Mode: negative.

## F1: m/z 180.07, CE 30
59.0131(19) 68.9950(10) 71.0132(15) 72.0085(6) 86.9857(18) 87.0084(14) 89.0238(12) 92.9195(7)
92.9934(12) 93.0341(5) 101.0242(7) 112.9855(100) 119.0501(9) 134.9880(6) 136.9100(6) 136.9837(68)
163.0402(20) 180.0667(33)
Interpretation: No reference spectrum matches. No confident formula. Small ions: 89.0238 C3H5O3-. Observed at 3.6 min.

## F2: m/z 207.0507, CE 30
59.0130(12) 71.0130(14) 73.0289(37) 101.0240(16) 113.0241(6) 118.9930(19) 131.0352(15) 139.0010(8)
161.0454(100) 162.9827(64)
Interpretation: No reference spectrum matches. No confident formula. Small ions: 161.0454 C6H9O5-, 131.0352 C5H7O4-, 113.0241 C5H5O3-, 101.0240 C4H5O3-. Possible markers: 161.0454 (hexose fragment). Observed at 3.6 min.

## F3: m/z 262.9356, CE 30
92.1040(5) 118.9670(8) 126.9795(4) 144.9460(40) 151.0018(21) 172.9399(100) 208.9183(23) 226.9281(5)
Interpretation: Reads as inorganic or metal-containing ion. Confidence 0.80. Observed at 3.6 min.

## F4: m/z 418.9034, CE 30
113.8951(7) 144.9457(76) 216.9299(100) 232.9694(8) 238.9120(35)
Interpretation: Reads as inorganic or metal-containing ion. Confidence 0.80. Observed at 3.6 min.

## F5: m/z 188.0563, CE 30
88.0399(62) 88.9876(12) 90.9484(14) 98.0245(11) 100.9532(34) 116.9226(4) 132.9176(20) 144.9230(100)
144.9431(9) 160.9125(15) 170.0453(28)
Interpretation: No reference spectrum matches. No confident formula. Small ions: 98.0245 C4H4NO2-, 88.0399 C3H6NO2-. Observed at 3.7 min.

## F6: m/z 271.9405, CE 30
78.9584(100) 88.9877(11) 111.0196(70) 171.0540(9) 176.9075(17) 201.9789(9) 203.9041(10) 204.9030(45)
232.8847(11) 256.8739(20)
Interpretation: Reads as inorganic or metal-containing ion. Confidence 0.80. Observed at 3.7 min.

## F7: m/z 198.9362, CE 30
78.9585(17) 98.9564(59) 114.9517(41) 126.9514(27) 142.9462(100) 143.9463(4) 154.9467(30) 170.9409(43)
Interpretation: Reads as inorganic or metal-containing ion. Confidence 0.80. Observed at 3.7 min.

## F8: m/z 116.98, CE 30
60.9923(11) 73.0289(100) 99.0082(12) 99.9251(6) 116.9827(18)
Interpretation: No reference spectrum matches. No confident formula. Observed at 3.7 min.

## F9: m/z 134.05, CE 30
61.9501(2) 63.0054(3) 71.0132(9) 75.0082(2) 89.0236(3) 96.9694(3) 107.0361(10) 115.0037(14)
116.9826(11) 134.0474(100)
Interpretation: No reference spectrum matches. No confident formula. Observed at 3.8 min.

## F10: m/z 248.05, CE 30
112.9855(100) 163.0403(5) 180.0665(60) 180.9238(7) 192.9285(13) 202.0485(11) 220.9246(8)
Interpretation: Reads as inorganic or metal-containing ion. Confidence 0.65. Observed at 3.8 min.

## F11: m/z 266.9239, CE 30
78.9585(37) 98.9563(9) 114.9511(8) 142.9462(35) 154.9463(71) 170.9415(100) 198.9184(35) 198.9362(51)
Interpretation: Reads as inorganic or metal-containing ion. Confidence 0.80. Observed at 3.8 min.

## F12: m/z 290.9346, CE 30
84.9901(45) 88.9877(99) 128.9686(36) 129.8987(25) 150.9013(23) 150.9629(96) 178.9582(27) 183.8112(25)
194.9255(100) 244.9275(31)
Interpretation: Reads as inorganic or metal-containing ion. Confidence 0.80. Observed at 3.8 min.

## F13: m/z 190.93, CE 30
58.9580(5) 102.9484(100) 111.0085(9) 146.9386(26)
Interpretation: Reads as inorganic or metal-containing ion. Confidence 0.80. Observed at 3.8 min.

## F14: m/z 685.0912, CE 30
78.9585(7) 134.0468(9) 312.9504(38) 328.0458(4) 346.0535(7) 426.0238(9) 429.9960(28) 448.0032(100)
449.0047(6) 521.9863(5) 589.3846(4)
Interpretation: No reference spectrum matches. No confident formula. Small ions: 134.0468 C5H4N5-. Observed at 3.8 min.

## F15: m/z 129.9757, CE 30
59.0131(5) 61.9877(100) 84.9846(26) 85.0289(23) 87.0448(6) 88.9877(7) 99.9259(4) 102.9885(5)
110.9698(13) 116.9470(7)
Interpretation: Reads as inorganic or metal-containing ion. A better scan would help confirm this. Confidence 0.78. Observed at 3.8 min.

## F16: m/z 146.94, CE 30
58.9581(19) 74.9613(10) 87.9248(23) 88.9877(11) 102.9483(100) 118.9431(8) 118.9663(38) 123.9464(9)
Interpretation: Reads as inorganic or metal-containing ion. Confidence 0.80. Observed at 3.8 min.

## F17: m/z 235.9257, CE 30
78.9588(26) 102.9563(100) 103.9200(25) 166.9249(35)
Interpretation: Reads as inorganic or metal-containing ion. Confidence 0.65. Observed at 3.8 min.

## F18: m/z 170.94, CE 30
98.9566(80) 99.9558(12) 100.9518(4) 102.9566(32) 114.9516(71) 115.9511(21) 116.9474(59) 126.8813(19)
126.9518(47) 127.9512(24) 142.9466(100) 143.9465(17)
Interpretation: Reads as inorganic or metal-containing ion. Confidence 0.80. Observed at 3.8 min.

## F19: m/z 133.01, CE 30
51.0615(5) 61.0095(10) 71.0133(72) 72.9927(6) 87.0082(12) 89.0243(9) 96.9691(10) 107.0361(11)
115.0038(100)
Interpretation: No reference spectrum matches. No confident formula. Observed at 3.9 min.

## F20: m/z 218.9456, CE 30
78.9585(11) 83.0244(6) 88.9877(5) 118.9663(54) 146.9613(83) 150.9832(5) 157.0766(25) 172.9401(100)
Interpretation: Reads as inorganic or metal-containing ion. Confidence 0.80. Observed at 3.9 min.

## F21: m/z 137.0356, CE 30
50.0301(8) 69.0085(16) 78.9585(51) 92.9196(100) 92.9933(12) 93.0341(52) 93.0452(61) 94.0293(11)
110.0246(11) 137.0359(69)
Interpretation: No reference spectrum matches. No confident formula. Small ions: 110.0246 C5H4NO2-, 94.0293 C5H4NO-, 93.0452 C5H5N2-, 93.0341 C6H5O-. Possible markers: 93.0341 (phenolate). The spectrum may be mixed. Observed at 3.9 min.

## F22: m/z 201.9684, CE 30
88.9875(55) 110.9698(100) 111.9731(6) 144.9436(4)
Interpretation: Reads as inorganic or metal-containing ion. Confidence 0.80. Observed at 3.9 min.

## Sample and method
Sample origin: Zea mays
Acquired on: Thermo Q Exactive Orbitrap
Treatment: control temperature (normal day / normal night)
Time: 16 days after pollination
Method: negative mode
Material: Maize kernel
This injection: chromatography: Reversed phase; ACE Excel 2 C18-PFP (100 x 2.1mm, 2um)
Data set: 2014 Biotron Experiment Metabolites
Repository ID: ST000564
